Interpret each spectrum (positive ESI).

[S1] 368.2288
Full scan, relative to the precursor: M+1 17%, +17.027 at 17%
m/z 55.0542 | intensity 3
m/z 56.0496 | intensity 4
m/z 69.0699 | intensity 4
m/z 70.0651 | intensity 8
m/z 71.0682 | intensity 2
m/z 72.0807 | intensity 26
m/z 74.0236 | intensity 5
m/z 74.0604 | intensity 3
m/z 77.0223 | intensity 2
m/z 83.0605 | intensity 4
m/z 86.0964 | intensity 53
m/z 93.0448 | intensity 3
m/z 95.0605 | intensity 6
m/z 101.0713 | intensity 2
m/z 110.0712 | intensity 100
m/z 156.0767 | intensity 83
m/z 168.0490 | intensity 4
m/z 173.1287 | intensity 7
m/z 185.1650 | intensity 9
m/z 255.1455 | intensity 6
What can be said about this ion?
Likely formula C17H29N5O4 ([M+H]+, ion C17H30N5O4+). RT 9.2 min. Collision energy 50.
Peak assignments: 56.0496 C3H6N+; 70.0651 C4H8N+; 72.0807 C4H10N+; 74.0236 C2H4NO2+; 86.0964 C5H12N+; 95.0605 C5H7N2+; 110.0712 C5H8N3+; 156.0767 C6H10N3O2+; 173.1287 C8H17N2O2+ (loss of C9H13N3O2); 185.1650 C10H21N2O+ (loss of C7H9N3O3); 255.1455 C11H19N4O3+ (loss of C6H11NO)
Structure candidates for C17H29N5O4 [M+H]+, most likely first: CCC(C)C(N)C(=O)NC(C(=O)NC(Cc1cnc[nH]1)C(=O)O)C(C)C, p=0.30; CC(C)CC(N)C(=O)NC(C(=O)NC(Cc1cnc[nH]1)C(=O)O)C(C)C, p=0.03; other, p=0.67

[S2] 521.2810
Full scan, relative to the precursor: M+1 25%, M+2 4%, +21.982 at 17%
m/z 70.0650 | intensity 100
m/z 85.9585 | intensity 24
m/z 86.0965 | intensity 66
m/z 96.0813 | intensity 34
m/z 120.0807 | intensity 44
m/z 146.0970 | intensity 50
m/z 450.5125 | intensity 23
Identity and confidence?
Tentatively Leu-Glu, CC(C)CC(N)C(=O)NC(CCC(=O)O)C(=O)O or a related isomer (C11H20N2O5, [2M+H]+). This ion alone may not settle the call. RT 9.2 min. Collision energy 50.
Peak assignments: 70.0650 C4H8N+; 86.0965 C5H12N+; 96.0813 C6H10N+; 120.0807 C8H10N+; 146.0970 C10H12N+

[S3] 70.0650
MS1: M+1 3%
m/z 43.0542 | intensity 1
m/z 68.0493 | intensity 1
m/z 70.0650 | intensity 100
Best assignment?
Ion formula C4H8N+; adduct and structure open. RT 9.2 min. Collision energy 50.
Peak assignments: 43.0542 C3H7+ (loss of HCN); 70.0650 C4H8N+ precursor

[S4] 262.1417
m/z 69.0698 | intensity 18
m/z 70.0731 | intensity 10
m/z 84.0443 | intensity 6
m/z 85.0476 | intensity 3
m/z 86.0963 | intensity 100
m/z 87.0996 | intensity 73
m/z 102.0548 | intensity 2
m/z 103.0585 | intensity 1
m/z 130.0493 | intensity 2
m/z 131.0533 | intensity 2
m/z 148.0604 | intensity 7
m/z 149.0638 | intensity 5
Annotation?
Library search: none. No confident formula. Small ions: 86.0963 C5H12N+, 84.0443 C4H6NO+, 69.0698 C5H9+. Possible markers: 86.0963 (leucine or isoleucine immonium). The spectrum may be mixed. RT 9.2 min. Collision energy 50.

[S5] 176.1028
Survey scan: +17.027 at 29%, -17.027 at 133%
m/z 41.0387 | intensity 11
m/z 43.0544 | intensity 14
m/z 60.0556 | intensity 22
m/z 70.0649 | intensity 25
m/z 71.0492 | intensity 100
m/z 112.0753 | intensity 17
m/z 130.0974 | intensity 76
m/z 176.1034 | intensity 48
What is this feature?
Tentatively 5-Guanidino-2-hydroxypentanoic acid, N=C(N)NCCCC(O)C(=O)O (C6H13N3O3, [M+H]+). RT 9.2 min. Collision energy 50.
Peak assignments: 41.0387 C3H5+ (loss of C3H9N3O3); 43.0544 C3H7+ (loss of C3H7N3O3); 70.0649 C4H8N+ (loss of C2H6N2O3); 71.0492 C4H7O+ (loss of C2H7N3O2); 130.0974 C5H12N3O+ (loss of CH2O2); 176.1034 C6H14N3O3+ precursor
Structure candidates for C6H13N3O3 [M+H]+, most likely first: 5-Guanidino-2-hydroxypentanoic acid, N=C(N)NCCCC(O)C(=O)O, p=0.61; other, p=0.39

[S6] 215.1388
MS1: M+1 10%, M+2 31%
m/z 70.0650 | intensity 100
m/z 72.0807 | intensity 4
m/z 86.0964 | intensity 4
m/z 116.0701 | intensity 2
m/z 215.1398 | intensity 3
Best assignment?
[M+H]+ of C10H18N2O3; probably H-Pro-Val-OH, CC(C)C(NC(=O)C1CCCN1)C(=O)O or a near isomer. RT 9.2 min. Collision energy 50.
Peak assignments: 70.0650 C4H8N+ (loss of C6H11NO3); 215.1398 C10H19N2O3+ precursor
Structure candidates for C10H18N2O3 [M+H]+, most likely first: H-Pro-Val-OH, CC(C)C(NC(=O)C1CCCN1)C(=O)O, p=0.78; other, p=0.22

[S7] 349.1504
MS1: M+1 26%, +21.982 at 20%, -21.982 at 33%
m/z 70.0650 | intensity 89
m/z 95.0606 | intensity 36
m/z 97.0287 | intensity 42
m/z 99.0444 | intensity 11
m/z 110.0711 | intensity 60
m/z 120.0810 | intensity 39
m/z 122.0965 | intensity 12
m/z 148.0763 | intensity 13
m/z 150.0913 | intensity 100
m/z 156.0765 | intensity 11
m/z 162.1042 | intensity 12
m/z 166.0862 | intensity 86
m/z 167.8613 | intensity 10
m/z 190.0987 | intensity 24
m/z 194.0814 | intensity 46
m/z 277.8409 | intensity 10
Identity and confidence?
Tentative composition C16H21N4O5+. RT 9.2 min. Collision energy 50.
Peak assignments: 70.0650 C4H8N+; 95.0606 C5H7N2+; 97.0287 C5H5O2+; 99.0444 C5H7O2+; 110.0711 C5H8N3+; 120.0810 C8H10N+; 122.0965 C8H12N+; 148.0763 C9H10NO+; 150.0913 C9H12NO+ (loss of C7H9N3O4); 156.0765 C6H10N3O2+ (loss of C10H11NO3); 162.1042 C11H14O+•; 166.0862 C9H12NO2+ (loss of C7H9N3O3); 190.0987 C12H14O2+•; 194.0814 C10H12NO3+ (loss of C6H9N3O2)

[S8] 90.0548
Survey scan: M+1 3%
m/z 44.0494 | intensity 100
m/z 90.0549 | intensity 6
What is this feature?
Likely formula C3H7NO2 ([M+H]+, ion C3H8NO2+). This scan alone may not settle the call. RT 9.3 min. Collision energy 50.
Peak assignments: 44.0494 C2H6N+ (loss of CH2O2); 90.0549 C3H8NO2+ precursor
Structure candidates for C3H7NO2 [M+H]+, most likely first: Alanine, CC(N)C(=O)O, p=0.46; Sarcosine, CNCC(=O)O, p=0.12; other, p=0.42

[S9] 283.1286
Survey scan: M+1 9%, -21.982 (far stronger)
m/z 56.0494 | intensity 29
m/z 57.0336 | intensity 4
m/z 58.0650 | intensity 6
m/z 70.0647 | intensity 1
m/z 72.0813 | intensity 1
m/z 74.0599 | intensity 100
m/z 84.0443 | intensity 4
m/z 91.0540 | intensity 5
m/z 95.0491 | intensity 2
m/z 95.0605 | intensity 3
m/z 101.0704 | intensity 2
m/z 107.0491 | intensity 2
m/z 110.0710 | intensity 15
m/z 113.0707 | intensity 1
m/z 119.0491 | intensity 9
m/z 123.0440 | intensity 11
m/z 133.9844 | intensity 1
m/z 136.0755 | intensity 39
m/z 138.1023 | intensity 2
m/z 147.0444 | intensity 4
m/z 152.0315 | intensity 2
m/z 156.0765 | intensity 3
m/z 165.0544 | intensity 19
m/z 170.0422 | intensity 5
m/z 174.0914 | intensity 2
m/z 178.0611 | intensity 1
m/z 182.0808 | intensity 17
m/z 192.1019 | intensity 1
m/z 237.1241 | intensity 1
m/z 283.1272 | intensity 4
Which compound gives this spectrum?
[M+H]+ of C13H18N2O5; probably Thr-Tyr, CC(O)C(N)C(=O)NC(Cc1ccc(O)cc1)C(=O)O or a near isomer. RT 9.3 min. Collision energy 50.
Peak assignments: 56.0494 C3H6N+; 57.0336 C3H5O+; 58.0650 C3H8N+; 74.0599 C3H8NO+; 91.0540 C7H7+ (loss of C6H12N2O5); 119.0491 C8H7O+ (loss of C5H12N2O4); 123.0440 C7H7O2+ (loss of C6H12N2O3); 136.0755 C8H10NO+ (loss of C5H9NO4); 165.0544 C9H9O3+ (loss of C4H10N2O2); 182.0808 C9H12NO3+ (loss of C4H7NO2); 283.1272 C13H19N2O5+ precursor
Structure candidates for C13H18N2O5 [M+H]+, most likely first: Thr-Tyr, CC(O)C(N)C(=O)NC(Cc1ccc(O)cc1)C(=O)O, p=0.74; other, p=0.26

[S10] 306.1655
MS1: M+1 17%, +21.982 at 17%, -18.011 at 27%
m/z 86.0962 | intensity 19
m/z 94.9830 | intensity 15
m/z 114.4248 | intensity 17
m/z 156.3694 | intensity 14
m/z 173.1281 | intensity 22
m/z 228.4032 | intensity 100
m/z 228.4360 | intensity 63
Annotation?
Ion formula C12H24N3O6+; adduct and structure open. This scan alone may not settle the call. Some main peaks are unassigned, so the spectrum may be mixed. RT 9.3 min. Collision energy 50.

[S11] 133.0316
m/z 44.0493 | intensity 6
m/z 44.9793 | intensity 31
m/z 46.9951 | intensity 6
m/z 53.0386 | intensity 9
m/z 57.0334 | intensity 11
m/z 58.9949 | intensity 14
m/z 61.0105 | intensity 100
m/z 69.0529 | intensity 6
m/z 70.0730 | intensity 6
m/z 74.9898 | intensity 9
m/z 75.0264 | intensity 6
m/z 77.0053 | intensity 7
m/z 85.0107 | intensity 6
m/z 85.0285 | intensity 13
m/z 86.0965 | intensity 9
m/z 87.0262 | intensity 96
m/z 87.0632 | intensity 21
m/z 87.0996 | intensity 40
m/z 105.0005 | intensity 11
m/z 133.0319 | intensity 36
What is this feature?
Likely formula C5H8O2S ([M+H]+, ion C5H9O2S+). The spectrum may be mixed. RT 9.3 min. Collision energy 50.
Peak assignments: 44.9793 CHS+ (loss of C4H8O2); 46.9951 CH3S+ (loss of C4H6O2); 53.0386 C4H5+ (loss of CH4O2S); 57.0334 C3H5O+ (loss of C2H4OS); 58.9949 C2H3S+ (loss of C3H6O2); 61.0105 C2H5S+ (loss of C3H4O2); 74.9898 C2H3OS+ (loss of C3H6O); 75.0264 C3H7S+ (loss of C2H2O2); 77.0053 C2H5OS+ (loss of C3H4O); 85.0107 C4H5S+ (loss of CH4O2); 85.0285 C4H5O2+ (loss of CH4S); 87.0262 C4H7S+ (loss of CH2O2); 105.0005 C3H5O2S+ (loss of C2H4); 133.0319 C5H9O2S+ precursor
Structure candidates for C5H8O2S [M+H]+, most likely first: 3-methylsulfanyloxolan-2-one, CSC1CCOC1=O, p=0.19; other, p=0.81

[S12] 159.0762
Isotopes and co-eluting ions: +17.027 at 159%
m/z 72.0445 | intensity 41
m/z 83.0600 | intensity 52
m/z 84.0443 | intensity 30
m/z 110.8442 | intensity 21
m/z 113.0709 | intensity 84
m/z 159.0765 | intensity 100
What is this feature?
[M+H]+ of C6H10N2O3; probably 5-hydroxyectoine, CC1=NC(C(=O)O)C(O)CN1 or a near isomer. RT 9.3 min. Collision energy 50.
Peak assignments: 72.0445 C3H6NO+ (loss of C3H5NO2); 83.0600 C4H7N2+ (loss of C2H4O3); 84.0443 C4H6NO+ (loss of C2H5NO2); 113.0709 C5H9N2O+ (loss of CH2O2); 159.0765 C6H11N2O3+ precursor
Structure candidates for C6H10N2O3 [M+H]+, most likely first: 5-hydroxyectoine, CC1=NC(C(=O)O)C(O)CN1, p=0.29; 5-hydroxy-2-methylidene-1,3-diazinane-4-carboxylic acid, C=C1NCC(O)C(C(=O)O)N1, p=0.05; other, p=0.66

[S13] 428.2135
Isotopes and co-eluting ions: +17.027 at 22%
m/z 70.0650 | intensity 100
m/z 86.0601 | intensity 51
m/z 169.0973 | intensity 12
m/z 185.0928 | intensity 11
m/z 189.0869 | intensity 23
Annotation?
Likely formula C18H29N5O7 ([M+H]+, ion C18H30N5O7+). This scan alone may not settle the call. RT 9.3 min. Collision energy 50.
Peak assignments: 70.0650 C4H8N+; 86.0601 C4H8NO+; 169.0973 C8H13N2O2+; 185.0928 C8H13N2O3+; 189.0869 C7H13N2O4+

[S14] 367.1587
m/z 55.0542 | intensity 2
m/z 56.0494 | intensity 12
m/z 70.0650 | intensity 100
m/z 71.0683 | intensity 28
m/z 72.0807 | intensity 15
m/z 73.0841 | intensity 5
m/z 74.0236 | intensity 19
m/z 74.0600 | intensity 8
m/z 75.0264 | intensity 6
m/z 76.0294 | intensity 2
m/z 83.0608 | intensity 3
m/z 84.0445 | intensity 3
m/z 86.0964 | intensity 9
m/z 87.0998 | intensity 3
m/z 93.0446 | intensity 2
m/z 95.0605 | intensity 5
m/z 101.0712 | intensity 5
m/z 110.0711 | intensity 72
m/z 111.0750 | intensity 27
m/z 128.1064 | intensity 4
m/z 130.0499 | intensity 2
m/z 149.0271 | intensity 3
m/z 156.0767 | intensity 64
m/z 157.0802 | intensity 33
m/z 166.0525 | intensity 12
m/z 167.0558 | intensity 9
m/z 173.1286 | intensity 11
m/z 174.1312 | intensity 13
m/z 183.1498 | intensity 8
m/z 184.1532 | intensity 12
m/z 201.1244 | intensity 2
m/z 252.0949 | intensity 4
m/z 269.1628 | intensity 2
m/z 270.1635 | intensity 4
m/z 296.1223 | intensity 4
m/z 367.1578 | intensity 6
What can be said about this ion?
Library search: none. No confident formula. Small ions: 173.1286 C8H17N2O2+, 167.0558 C6H7N4O2+, 156.0767 C6H10N3O2+, 110.0711 C5H8N3+, 95.0605 C5H7N2+, 86.0964 C5H12N+, 74.0600 C3H8NO+, 74.0236 C2H4NO2+, 72.0807 C4H10N+, 70.0650 C4H8N+, 56.0494 C3H6N+. Possible markers: 110.0711 (histidine immonium), 70.0650 (proline immonium). The spectrum may be mixed. RT 9.3 min. Collision energy 50.

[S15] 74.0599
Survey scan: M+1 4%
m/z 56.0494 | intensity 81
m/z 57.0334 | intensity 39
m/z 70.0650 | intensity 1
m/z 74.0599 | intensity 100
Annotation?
Likely formula C3H7NO ([M+H]+, ion C3H8NO+). RT 9.3 min. Collision energy 50.
Peak assignments: 56.0494 C3H6N+ (loss of H2O); 57.0334 C3H5O+ (loss of NH3); 74.0599 C3H8NO+ precursor
Structure candidates for C3H7NO [M+H]+, most likely first: Aminoacetone, CC(=O)CN, p=0.23; other, p=0.77

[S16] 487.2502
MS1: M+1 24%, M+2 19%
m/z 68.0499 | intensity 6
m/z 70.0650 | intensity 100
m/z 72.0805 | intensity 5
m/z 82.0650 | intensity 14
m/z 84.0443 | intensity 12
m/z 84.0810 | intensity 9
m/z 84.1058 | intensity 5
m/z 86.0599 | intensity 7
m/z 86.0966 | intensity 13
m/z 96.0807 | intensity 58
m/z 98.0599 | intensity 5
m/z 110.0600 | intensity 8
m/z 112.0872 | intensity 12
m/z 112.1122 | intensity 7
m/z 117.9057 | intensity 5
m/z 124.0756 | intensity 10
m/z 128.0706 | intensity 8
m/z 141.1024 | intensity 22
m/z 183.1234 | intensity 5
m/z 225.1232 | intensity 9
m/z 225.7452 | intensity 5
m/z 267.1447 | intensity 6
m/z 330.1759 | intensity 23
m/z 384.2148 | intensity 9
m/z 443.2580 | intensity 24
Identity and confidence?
Tentatively Pro-Gln, NC(=O)CCC(NC(=O)C1CCCN1)C(=O)O or a related isomer (C10H17N3O4, [2M+H]+). This ion alone may not settle the call. RT 9.3 min. Collision energy 50.
Peak assignments: 68.0499 C4H6N+; 70.0650 C4H8N+; 72.0805 C4H10N+; 82.0650 C5H8N+; 84.0443 C4H6NO+; 84.0810 C5H10N+; 86.0599 C4H8NO+; 86.0966 C5H12N+; 96.0807 C6H10N+; 98.0599 C5H8NO+; 110.0600 C6H8NO+; 112.0872 C5H10N3+; 112.1122 C7H14N+; 124.0756 C7H10NO+; 128.0706 C6H10NO2+; 141.1024 C7H13N2O+; 183.1234 C8H15N4O+; 225.1232 C11H17N2O3+; 267.1447 C12H19N4O3+

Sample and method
Organism: Escherichia coli
MS platform: Thermo Orbitrap Exploris 240
Sample: dose: 4x MIC; time: 0 h; strain: clinical isolate; material: culture supernatant
Data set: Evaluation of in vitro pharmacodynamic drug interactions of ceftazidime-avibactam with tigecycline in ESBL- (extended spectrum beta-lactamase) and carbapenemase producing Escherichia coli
